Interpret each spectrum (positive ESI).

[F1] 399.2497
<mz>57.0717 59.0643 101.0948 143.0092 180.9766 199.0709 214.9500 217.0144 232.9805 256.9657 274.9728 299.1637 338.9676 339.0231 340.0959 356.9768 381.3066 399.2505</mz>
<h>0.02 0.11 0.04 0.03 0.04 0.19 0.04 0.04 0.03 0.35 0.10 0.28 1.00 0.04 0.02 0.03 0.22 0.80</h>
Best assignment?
Ion formula probably C18H40O7P+. Some main peaks are unassigned, so the spectrum may be mixed. It comes off at 0.1 min.

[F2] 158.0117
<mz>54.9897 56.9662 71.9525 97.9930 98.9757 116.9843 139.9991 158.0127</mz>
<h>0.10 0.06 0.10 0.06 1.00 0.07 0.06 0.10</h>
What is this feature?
Reads as inorganic or metal-containing ion. It comes off at 0.1 min.

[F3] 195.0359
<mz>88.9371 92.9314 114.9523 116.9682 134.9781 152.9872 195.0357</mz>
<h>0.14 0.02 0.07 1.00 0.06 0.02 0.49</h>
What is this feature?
Reads as inorganic or metal-containing ion. It comes off at 0.1 min.

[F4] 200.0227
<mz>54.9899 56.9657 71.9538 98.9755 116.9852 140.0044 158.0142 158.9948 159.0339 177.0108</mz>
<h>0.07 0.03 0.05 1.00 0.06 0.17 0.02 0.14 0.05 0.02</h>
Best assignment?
Reads as calcium adduct ion (CaC6H10NO4+). It comes off at 0.1 min.

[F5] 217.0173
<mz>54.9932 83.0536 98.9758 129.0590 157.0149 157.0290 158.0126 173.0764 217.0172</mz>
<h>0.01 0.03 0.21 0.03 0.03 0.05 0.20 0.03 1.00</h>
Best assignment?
Reads as iron adduct ion (FeC10H11NO+). It comes off at 0.1 min.

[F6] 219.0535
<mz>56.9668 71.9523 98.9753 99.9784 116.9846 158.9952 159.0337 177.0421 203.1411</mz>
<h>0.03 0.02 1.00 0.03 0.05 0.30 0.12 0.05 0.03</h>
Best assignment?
Reads as metal adduct ion. It comes off at 0.1 min.

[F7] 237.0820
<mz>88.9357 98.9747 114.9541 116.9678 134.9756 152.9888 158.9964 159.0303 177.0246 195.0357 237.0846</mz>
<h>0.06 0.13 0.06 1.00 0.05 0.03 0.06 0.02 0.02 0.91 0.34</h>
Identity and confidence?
Reads as calcium adduct ion (CaC8H21O3S+). It comes off at 0.1 min.

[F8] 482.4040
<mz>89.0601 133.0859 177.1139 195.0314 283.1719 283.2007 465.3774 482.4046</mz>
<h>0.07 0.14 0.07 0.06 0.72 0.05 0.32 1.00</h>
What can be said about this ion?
C25H56NO7+; most likely C25H52O7 as [M+NH4]+. No structure assigned. It comes off at 0.1 min.

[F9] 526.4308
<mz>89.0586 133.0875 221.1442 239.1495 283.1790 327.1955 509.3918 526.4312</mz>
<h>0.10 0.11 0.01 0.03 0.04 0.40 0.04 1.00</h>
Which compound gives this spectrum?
Ion formula C27H60NO8+; adduct and structure open. It comes off at 0.2 min.

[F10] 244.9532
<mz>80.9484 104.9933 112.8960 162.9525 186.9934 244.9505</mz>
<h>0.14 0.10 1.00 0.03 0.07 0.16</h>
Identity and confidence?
Reads as inorganic or metal-containing ion. It comes off at 0.4 min.

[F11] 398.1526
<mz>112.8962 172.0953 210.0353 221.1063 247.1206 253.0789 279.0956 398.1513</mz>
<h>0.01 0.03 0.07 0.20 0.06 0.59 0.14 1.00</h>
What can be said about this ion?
[M+H]+ of C21H23N3O3S, probably O=C(O)COCCN1CCN(C2=Nc3ccccc3Sc3ccccc32)CC1. It comes off at 0.4 min.
Chance of each structure for C21H23N3O3S [M+H]+: O=C(O)COCCN1CCN(C2=Nc3ccccc3Sc3ccccc32)CC1, p=0.75; something else, p=0.25
Peak assignments: 221.1063 = C15H13N2+; 253.0789 = C15H13N2S+; 279.0956 = C17H15N2S+; 398.1513 = C21H24N3O3S+ (precursor)

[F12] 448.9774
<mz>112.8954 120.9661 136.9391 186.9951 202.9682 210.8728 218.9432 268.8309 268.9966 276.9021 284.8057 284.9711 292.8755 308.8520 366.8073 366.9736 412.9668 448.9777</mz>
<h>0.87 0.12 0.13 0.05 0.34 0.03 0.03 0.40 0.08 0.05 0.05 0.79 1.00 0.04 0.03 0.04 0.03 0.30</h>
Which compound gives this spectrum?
Reads as inorganic or metal-containing ion. It comes off at 0.4 min.

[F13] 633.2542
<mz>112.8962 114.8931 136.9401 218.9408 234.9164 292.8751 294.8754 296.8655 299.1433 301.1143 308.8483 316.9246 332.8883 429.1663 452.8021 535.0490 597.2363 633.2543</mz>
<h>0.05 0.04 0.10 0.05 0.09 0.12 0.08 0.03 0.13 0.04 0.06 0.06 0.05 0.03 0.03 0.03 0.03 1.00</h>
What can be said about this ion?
Ion formula C33H37N4O9+; adduct and structure open. This scan alone may not settle the call. It comes off at 0.4 min.

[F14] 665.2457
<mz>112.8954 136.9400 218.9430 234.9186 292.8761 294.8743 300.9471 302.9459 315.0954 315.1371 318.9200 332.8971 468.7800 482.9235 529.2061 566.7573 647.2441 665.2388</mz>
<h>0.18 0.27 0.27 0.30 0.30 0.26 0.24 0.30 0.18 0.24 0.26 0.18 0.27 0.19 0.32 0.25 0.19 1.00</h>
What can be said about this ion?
Ion formula probably C30H42NaO15+. This scan alone may not settle the call. Some main peaks are unassigned, so the spectrum may be mixed. It comes off at 0.4 min.

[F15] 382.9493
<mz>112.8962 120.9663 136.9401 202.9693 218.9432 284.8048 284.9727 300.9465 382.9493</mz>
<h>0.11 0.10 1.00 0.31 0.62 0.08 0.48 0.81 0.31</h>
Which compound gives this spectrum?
Reads as inorganic or metal-containing ion. It comes off at 0.4 min.

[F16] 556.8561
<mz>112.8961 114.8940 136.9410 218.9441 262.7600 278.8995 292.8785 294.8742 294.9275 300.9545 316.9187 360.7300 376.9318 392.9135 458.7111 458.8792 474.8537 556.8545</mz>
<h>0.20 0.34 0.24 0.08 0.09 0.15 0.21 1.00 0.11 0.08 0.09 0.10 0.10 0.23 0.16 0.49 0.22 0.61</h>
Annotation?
Reads as inorganic or metal-containing ion. It comes off at 0.4 min.

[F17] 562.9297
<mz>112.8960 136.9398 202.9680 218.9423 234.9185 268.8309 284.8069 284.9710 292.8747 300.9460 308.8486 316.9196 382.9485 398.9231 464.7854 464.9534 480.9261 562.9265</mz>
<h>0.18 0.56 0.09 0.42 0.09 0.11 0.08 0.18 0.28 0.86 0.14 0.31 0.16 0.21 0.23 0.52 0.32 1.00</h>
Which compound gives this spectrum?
Reads as inorganic or metal-containing ion. It comes off at 0.4 min.

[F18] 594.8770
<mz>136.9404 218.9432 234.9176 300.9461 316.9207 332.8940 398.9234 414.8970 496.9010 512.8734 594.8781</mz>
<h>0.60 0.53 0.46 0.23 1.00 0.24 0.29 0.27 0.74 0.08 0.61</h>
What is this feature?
Reads as inorganic or metal-containing ion. It comes off at 0.4 min.

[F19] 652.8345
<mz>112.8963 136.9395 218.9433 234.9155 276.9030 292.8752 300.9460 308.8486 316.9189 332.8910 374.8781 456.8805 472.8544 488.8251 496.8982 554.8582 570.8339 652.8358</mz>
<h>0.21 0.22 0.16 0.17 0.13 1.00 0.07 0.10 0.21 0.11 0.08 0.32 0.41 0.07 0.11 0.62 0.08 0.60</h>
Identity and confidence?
Reads as inorganic or metal-containing ion. It comes off at 0.4 min.

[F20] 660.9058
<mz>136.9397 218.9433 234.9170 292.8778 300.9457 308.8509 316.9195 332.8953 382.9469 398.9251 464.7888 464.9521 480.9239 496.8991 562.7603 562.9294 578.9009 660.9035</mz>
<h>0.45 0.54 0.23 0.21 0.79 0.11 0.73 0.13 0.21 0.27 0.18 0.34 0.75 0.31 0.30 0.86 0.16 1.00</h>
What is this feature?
Reads as inorganic or metal-containing ion. It comes off at 0.4 min.

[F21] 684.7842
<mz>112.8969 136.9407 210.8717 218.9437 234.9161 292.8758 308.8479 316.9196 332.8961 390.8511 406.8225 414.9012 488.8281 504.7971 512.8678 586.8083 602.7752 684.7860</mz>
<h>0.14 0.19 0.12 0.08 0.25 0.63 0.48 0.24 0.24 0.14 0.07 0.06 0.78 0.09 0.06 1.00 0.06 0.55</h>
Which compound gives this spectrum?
Reads as inorganic or metal-containing ion. It comes off at 0.4 min.

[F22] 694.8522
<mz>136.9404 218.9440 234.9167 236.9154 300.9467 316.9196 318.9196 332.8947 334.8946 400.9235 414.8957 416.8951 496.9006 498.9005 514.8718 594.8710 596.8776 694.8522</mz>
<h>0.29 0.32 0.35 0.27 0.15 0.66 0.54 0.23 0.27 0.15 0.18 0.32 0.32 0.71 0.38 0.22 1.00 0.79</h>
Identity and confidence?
Reads as inorganic or metal-containing ion. It comes off at 0.4 min.

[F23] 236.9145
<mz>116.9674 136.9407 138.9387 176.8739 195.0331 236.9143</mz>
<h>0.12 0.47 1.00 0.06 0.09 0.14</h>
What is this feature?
Reads as inorganic or metal-containing ion. This scan alone may not settle the call. It comes off at 0.5 min.

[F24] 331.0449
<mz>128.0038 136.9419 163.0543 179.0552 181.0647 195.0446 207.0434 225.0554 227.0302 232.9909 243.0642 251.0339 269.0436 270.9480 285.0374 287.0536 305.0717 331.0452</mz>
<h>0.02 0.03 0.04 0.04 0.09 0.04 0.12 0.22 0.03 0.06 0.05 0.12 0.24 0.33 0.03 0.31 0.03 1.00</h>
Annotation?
Ion formula probably C16H11O8+. This scan alone may not settle the call. It comes off at 0.5 min.
Chance of each structure for C16H10O8 [M+H]+: 2-(2,6-dicarboxyphenyl)benzene-1,3-dicarboxylic acid, O=C(O)c1cccc(C(=O)O)c1-c1c(C(=O)O)cccc1C(=O)O, p=0.11; something else, p=0.89
Peak assignments: 163.0543 = C13H7+; 181.0647 = C13H9O+; 195.0446 = C13H7O2+; 225.0554 = C14H9O3+; 243.0642 = C14H11O4+ (C2O4 lost); 269.0436 = C15H9O5+ (CH2O3 lost); 285.0374 = C15H9O6+ (CH2O2 lost); 287.0536 = C15H11O6+ (CO2 lost); 331.0452 = C16H11O8+ (precursor)

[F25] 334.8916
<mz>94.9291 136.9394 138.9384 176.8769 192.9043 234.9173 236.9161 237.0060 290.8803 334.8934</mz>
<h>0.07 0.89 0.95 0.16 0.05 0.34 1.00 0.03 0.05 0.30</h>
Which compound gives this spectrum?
Reads as inorganic or metal-containing ion. It comes off at 0.5 min.

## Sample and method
Source: Homo sapiens
Method: positive mode QTOF
Material: fasted plasma
Clinical group: bipolar disorder (type I)
Dataset: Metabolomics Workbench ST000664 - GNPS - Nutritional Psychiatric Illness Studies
